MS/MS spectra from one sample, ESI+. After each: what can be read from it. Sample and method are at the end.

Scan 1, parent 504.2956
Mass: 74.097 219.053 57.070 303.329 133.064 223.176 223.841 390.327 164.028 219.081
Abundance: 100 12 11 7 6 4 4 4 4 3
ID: By mass alone: 74.097 C4H12N+, 57.070 C4H9+. It comes off at 291 s.

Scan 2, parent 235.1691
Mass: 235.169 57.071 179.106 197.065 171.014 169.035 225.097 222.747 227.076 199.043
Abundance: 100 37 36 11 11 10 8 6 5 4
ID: Likely formula C15H22O2 ([M+H]+, ion C15H23O2+). Estimated probability 0.89. It comes off at 229 s.
Chance of each structure for C15H22O2 [M+H]+: 3,5-Ditert-butyl-4-hydroxybenzaldehyde, CC(C)(C)c1cc(C=O)cc(C(C)(C)C)c1O (29%); 3,5-Di-tert-butylsalicylaldehyde, CC(C)(C)c1cc(C=O)c(O)c(C(C)(C)C)c1 (11%); not listed (60%)
Peaks: 57.071 C4H9+; 179.106 C11H15O2+; 235.169 C15H23O2+ (precursor)

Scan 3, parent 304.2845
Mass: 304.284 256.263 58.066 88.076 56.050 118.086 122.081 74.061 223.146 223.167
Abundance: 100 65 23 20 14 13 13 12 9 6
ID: Composition C17H38NO3+; not identified further. Estimated probability 0.98. It comes off at 251 s.
Peaks: 56.050 C3H6N+; 58.066 C3H8N+; 74.061 C3H8NO+; 88.076 C4H10NO+; 118.086 C5H12NO2+; 122.081 C4H12NO3+; 304.284 C17H38NO3+ (precursor)

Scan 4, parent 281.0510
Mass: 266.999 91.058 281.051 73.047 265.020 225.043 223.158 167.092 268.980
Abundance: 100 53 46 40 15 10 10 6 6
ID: Likely siloxane background ion. Estimated probability 0.95. It comes off at 233 s.

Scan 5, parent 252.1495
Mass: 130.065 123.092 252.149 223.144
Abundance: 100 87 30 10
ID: Likely formula C16H17N3 ([M+H]+, ion C16H18N3+). Estimated probability 0.89. It comes off at 237 s.
Peaks: 123.092 C7H11N2+; 130.065 C9H8N+; 252.149 C16H18N3+ (precursor)

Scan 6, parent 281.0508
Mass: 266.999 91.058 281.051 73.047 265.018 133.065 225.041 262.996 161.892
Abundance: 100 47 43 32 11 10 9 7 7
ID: Likely siloxane background ion. Estimated probability 0.95. It comes off at 274 s.

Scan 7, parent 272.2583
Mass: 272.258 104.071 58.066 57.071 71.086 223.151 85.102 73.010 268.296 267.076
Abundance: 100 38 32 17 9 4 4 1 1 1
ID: [M+H]+ of C16H33NO2; probably 2-(Dodecyldimethylammonio)acetate, CCCCCCCCCCCC[N+](C)(C)CC(=O)[O-] or a near isomer. Estimated probability 0.82. It comes off at 260 s.
Chance of each structure for C16H33NO2 [M+H]+: 2-(Dodecyldimethylammonio)acetate, CCCCCCCCCCCC[N+](C)(C)CC(=O)[O-] (82%); not listed (18%)
Peaks: 57.071 C4H9+; 58.066 C3H8N+; 71.086 C5H11+; 85.102 C6H13+; 104.071 C4H10NO2+; 272.258 C16H34NO2+ (precursor)

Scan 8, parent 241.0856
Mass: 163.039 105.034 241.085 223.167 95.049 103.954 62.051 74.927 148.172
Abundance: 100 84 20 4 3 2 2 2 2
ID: Likely formula C15H12O3 ([M+H]+, ion C15H13O3+). Estimated probability 0.89. It comes off at 294 s.
Peaks: 105.034 C7H5O+; 163.039 C9H7O3+; 241.085 C15H13O3+ (precursor)

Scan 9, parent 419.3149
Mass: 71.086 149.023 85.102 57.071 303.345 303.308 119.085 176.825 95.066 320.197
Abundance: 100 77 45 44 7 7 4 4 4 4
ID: Likely formula C26H42O4 ([M+H]+, ion C26H43O4+). Estimated probability 0.97. It comes off at 295 s.
Chance of each structure for C26H42O4 [M+H]+: Diisononyl phthalate, CC(C)CCCCCCOC(=O)c1ccccc1C(=O)OCCCCCCC(C)C (30%); Bis(3,5,5-trimethylhexyl) phthalate, CC(CCOC(=O)c1ccccc1C(=O)OCCC(C)CC(C)(C)C)CC(C)(C)C (5%); bis(2,4-dimethylheptyl) benzene-1,2-dicarboxylate, CCCC(C)CC(C)COC(=O)c1ccccc1C(=O)OCC(C)CC(C)CCC (3%); not listed (62%)
Peaks: 57.071 C4H9+; 71.086 C5H11+; 85.102 C6H13+; 119.085 C9H11+; 149.023 C8H5O3+

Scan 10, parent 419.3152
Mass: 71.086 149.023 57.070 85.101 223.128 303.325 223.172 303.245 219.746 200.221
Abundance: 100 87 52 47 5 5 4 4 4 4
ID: Likely formula C26H42O4 ([M+H]+, ion C26H43O4+). Estimated probability 0.97. It comes off at 274 s.
Chance of each structure for C26H42O4 [M+H]+: Diisononyl phthalate, CC(C)CCCCCCOC(=O)c1ccccc1C(=O)OCCCCCCC(C)C (30%); Bis(3,5,5-trimethylhexyl) phthalate, CC(CCOC(=O)c1ccccc1C(=O)OCCC(C)CC(C)(C)C)CC(C)(C)C (5%); bis(2,4-dimethylheptyl) benzene-1,2-dicarboxylate, CCCC(C)CC(C)COC(=O)c1ccccc1C(=O)OCC(C)CC(C)CCC (3%); not listed (62%)
Peaks: 57.070 C4H9+; 71.086 C5H11+; 85.101 C6H13+; 149.023 C8H5O3+

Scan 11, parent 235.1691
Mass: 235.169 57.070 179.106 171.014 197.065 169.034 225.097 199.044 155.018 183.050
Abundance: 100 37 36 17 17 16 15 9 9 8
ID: [M+H]+ of C15H22O2; a weak lead is 3,5-Ditert-butyl-4-hydroxybenzaldehyde, CC(C)(C)c1cc(C=O)cc(C(C)(C)C)c1O or something close to it. It comes off at 281 s.

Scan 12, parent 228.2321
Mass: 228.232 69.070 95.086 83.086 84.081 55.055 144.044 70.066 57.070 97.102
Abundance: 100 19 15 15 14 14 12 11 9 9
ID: Likely formula C14H29NO ([M+H]+, ion C14H30NO+). Estimated probability 0.79. It comes off at 246 s.
Peaks: 55.055 C4H7+; 57.070 C4H9+; 69.070 C5H9+; 70.066 C4H8N+; 83.086 C6H11+; 84.081 C5H10N+; 95.086 C7H11+; 97.102 C7H13+; 228.232 C14H30NO+ (precursor)

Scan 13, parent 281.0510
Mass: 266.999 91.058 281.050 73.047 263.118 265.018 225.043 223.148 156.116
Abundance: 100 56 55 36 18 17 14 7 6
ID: Likely siloxane background ion. Estimated probability 0.95. It comes off at 254 s.

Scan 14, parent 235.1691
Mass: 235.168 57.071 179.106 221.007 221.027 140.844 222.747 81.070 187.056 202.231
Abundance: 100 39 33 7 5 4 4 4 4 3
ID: [M+H]+ of C15H22O2, probably 3,5-Ditert-butyl-4-hydroxybenzaldehyde, CC(C)(C)c1cc(C=O)cc(C(C)(C)C)c1O. Estimated probability 0.85. It comes off at 260 s.
Chance of each structure for C15H22O2 [M+H]+: 3,5-Ditert-butyl-4-hydroxybenzaldehyde, CC(C)(C)c1cc(C=O)cc(C(C)(C)C)c1O (85%); 3,5-Di-tert-butylsalicylaldehyde, CC(C)(C)c1cc(C=O)c(O)c(C(C)(C)C)c1 (6%); not listed (9%)
Peaks: 57.071 C4H9+ (*C(C)(C)C); 81.070 C6H9+; 179.106 C11H15O2+ (*c1cc(C=O)cc(C(C)(C)C)c1O); 235.168 C15H23O2+ (precursor)

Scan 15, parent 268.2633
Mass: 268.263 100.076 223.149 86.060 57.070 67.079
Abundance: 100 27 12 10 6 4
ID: Likely formula C17H33NO ([M+H]+, ion C17H34NO+). Estimated probability 0.72. It comes off at 253 s.
Peaks: 57.070 C4H9+; 86.060 C4H8NO+; 100.076 C5H10NO+; 268.263 C17H34NO+ (precursor)

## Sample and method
Species: Pseudomonas donghuensis
Acquired on: Q Exactive HF
Strain: SVBP6
Study: Pseudomonas donghuensis - fungistatic metabolite - Kinetic profile
Tags: Natural compounds, rhizobacteria, Membrane protein
